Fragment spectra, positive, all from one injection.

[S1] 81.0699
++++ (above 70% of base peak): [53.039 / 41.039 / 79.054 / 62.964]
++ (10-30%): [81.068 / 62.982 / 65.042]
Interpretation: Tentative composition C6H9+. Possibly formed in the source.

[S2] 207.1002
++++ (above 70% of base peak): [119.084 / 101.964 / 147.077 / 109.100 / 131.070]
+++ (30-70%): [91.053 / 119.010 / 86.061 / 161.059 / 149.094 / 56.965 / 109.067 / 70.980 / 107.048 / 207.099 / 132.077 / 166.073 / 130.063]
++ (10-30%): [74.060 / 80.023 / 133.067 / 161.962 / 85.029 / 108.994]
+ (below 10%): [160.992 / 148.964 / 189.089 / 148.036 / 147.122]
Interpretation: Tentative composition C12H15O3+. Much of the strong signal is not assigned to this ion.

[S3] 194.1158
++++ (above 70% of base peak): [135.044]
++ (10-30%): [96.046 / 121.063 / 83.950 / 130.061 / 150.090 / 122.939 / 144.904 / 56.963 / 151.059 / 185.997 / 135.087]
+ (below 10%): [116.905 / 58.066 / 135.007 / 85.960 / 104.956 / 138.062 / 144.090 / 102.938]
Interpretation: Tentative composition C11H16NO2+. A better scan would help confirm this.

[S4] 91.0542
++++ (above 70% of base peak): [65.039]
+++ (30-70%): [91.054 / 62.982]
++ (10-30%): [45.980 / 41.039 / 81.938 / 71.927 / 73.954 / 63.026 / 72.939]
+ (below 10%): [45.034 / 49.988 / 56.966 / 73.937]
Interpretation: Tentative composition C7H7+. The call may need more than this one scan.

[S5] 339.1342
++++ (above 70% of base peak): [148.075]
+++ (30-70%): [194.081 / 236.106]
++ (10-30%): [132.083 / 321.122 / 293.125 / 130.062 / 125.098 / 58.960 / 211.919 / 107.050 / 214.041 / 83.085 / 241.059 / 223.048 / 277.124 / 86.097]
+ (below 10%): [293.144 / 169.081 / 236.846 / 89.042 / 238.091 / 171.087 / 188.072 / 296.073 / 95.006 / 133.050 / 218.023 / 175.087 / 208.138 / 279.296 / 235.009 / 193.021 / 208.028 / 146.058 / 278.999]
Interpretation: Tentative composition C19H19N2O4+.
Peak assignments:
- 321.122 C19H17N2O3+ (H2O lost)
- 241.059 C13H9N2O3+ (C6H10O lost)
- 236.106 C16H14NO+ (C3H5NO3 lost)
- 194.081 C10H12NO3+ (C9H7NO lost)
- 175.087 C10H11N2O+ (C9H8O3 lost)
- 148.075 C9H10NO+ (C10H9NO3 lost)
- 133.050 C5H9O4+
- 86.097 C5H12N+
- 83.085 C6H11+

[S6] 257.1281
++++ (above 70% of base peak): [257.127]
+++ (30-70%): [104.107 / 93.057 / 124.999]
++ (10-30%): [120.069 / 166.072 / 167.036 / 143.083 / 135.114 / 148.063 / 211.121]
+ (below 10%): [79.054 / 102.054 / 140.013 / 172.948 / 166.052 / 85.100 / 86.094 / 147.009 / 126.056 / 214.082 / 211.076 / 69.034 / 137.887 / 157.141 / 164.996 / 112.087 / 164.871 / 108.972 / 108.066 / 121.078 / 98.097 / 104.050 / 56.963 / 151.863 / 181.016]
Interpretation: Tentative composition C15H17N2O2+.

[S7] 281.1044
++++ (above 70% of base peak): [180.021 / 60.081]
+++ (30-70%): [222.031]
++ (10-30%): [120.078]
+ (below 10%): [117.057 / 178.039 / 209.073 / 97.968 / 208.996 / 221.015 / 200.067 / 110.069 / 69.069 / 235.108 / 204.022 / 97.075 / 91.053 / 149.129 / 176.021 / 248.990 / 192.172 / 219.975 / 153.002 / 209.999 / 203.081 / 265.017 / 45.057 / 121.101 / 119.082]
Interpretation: C14H18ClN2O2+; most likely C14H18ClN2O2 as [M]+. No structure assigned.
Peak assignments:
- 222.031 C11H9ClNO2+ (C3H9N lost)
- 209.073 C12H14ClO+ (C2H4N2O lost)
- 204.022 C11H7ClNO+ (C3H11NO lost)
- 180.021 C9H7ClNO+ (C5H11NO lost)
- 69.069 C5H9+
- 60.081 C3H10N+
Possible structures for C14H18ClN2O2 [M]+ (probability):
- C[N+](C)(C)C(Cc1c[nH]c2ccc(Cl)cc12)C(=O)O (in silico) (7%)
- C[N+](C)(C)C(Cc1c[nH]c2c(Cl)cccc12)C(=O)O (in silico) (5%)
- something else (88%)

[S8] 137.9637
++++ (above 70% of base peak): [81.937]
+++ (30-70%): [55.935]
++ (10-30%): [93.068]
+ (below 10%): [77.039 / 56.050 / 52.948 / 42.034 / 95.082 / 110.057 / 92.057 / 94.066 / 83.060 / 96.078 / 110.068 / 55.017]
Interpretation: Reads as inorganic or metal-containing ion.

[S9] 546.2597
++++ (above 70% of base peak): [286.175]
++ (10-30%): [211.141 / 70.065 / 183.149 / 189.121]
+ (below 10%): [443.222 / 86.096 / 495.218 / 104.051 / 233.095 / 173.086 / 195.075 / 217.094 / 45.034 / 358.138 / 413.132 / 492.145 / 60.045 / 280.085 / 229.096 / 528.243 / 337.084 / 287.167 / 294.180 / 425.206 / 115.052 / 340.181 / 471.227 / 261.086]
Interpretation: Tentative composition C23H40N5O8S+.
Peak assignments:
- 443.222 C21H35N2O6S+ (C2H5N3O2 lost)
- 286.175 C13H24N3O4+
- 183.149 C10H19N2O+
- 86.096 C5H12N+
- 70.065 C4H8N+
Possible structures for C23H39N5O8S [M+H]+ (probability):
- CSCCC(N)C(=O)NC(CCC(=O)O)C(=O)N1CCCC1C(=O)NCC(=O)NC(CC(C)C)C(=O)O (in silico) (11%)
- something else (89%)

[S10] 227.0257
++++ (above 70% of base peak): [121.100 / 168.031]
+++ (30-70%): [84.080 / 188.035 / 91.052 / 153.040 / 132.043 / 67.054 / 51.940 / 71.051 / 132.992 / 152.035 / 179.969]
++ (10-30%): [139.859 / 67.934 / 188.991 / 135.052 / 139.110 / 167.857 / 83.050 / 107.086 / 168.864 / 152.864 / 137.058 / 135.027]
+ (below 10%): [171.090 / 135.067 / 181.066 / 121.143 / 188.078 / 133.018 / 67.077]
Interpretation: Unknown.

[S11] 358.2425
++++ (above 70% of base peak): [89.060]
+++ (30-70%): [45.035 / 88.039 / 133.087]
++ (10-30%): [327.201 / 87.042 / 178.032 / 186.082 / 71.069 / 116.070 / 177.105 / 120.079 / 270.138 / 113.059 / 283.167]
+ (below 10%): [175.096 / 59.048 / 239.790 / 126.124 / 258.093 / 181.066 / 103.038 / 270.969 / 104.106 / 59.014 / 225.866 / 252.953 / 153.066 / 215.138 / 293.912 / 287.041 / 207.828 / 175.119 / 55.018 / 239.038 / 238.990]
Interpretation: Precursor loses CH5N to 327.201. Fragments with one fitting formula: 116.070 C5H10NO2+, 104.106 C5H14NO+, 103.038 C4H7O3+, 89.060 C4H9O2+, 88.039 C3H6NO2+, 59.048 C3H7O+, 59.014 C2H3O2+.

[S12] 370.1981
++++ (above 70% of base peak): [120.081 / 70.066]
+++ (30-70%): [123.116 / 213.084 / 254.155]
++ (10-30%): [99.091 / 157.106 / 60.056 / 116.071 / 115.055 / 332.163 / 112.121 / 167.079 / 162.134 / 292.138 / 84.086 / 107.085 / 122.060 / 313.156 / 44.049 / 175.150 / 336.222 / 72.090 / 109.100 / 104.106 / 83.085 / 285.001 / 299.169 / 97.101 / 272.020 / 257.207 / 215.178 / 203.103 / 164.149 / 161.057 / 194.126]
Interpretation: Fragments with one fitting formula: 123.116 C9H15+, 122.060 C7H8NO+, 120.081 C8H10N+, 116.071 C5H10NO2+, 115.055 C9H7+, 104.106 C5H14NO+, 99.091 C5H11N2+, 97.101 C7H13+, 83.085 C6H11+, 70.066 C4H8N+, 44.049 C2H6N+.

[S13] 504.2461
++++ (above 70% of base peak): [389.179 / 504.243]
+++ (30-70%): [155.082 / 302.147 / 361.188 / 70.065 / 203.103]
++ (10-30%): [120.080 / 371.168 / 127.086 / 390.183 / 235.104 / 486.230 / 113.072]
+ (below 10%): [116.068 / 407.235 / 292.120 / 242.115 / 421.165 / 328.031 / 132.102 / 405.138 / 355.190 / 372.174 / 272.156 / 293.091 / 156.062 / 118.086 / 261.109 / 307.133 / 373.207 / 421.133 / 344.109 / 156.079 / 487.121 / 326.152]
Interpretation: Tentative composition C24H34N5O7+.
Peak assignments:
- 504.243 C24H34N5O7+ (precursor)
- 486.230 C24H32N5O6+ (H2O lost)
- 405.138 C18H21N4O7+ (C6H13N lost)
- 389.179 C19H25N4O5+ (C5H9NO2 lost)
- 373.207 C16H29N4O6+ (C8H5NO lost)
- 372.174 C16H26N3O7+ (C8H8N2 lost)
- 344.109 C18H18NO6+ (C6H16N4O lost)
- 307.133 C20H19O3+ (C4H15N5O4 lost)
- 272.156 C7H22N5O6+
- 235.104 C7H15N4O5+
- 203.103 C8H15N2O4+
- 155.082 C7H11N2O2+
- 132.102 C6H14NO2+
- 127.086 C6H11N2O+
- 120.080 C8H10N+
- 118.086 C5H12NO2+
- 113.072 C5H9N2O+
- 70.065 C4H8N+
Possible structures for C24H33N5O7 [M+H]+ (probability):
- O=C(CNC(=O)C1CCCN1)NC(Cc1ccccc1)C(=O)NC(CO)C(=O)N1CCCC1C(=O)O (8%)
- NC(=O)CC(NC(=O)C1CCCN1)C(=O)NC(Cc1ccccc1)C(O)C(=O)N1CCCC1C(=O)O (5%)
- NC(Cc1ccccc1)C(=O)N1CCCC1C(=O)NCC(=O)NC(CO)C(=O)N1CCCC1C(=O)O (in silico) (3%)
- something else (84%)

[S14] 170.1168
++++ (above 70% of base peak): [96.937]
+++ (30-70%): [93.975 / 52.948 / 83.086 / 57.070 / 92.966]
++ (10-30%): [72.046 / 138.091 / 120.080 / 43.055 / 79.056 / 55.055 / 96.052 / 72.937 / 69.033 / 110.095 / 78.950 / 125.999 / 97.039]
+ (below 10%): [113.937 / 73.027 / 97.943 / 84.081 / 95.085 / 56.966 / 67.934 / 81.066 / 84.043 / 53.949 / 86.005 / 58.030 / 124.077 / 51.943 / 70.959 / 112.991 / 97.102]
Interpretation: C9H16NO2+; most likely C9H15NO2 as [M+H]+. No structure assigned. Much of the strong signal is not assigned to this ion.

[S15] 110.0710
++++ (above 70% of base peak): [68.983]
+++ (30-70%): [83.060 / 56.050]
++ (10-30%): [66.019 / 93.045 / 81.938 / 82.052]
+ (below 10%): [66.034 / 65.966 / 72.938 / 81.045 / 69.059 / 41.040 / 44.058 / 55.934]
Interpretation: Precursor loses NH3 to 93.045, HCN to 83.060. Fragments with one fitting formula: 83.060 C4H7N2+, 81.045 C4H5N2+, 66.034 C4H4N+, 56.050 C3H6N+.

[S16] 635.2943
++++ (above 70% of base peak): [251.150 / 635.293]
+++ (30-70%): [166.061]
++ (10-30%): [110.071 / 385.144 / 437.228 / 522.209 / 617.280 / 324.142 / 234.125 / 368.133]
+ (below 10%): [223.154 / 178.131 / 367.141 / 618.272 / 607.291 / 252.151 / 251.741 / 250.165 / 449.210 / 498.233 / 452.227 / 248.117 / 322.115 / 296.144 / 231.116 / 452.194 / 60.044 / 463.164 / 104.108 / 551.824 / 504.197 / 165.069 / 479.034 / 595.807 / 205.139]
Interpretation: Tentative composition C31H39N8O7+.
Peak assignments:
- 635.293 C31H39N8O7+ (precursor)
- 617.280 C31H37N8O6+ (H2O lost)
- 166.061 C7H8N3O2+
- 110.071 C5H8N3+

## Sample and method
Organism: Homo sapiens
Instrument: 6545 Q-TOF LC/MS
Title: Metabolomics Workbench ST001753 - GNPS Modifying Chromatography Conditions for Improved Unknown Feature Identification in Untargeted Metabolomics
Tags: GNPS
